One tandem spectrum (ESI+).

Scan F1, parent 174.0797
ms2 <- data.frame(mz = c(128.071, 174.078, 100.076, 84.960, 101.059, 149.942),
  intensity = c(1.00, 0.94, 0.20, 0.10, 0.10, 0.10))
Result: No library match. No formula scored well. It comes off at 0.8 min.

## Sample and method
Organism: Homo sapiens
Instrument: maXis impact HD
Preparation in this study: Fecal swabs extracted with 90% ethanol, sonicated, dried and resuspended. Reverse-phase UHPLC (Kinetex C18) with a Bruker maXis Impact HD qTOF, positive ESI, data-dependent MS/MS, 13 min gradient.
Sample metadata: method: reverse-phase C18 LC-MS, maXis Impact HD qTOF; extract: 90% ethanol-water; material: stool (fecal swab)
Title: American Gut Phase 1 - Metabolomics
Keywords: human, stool, fecal, metabolome
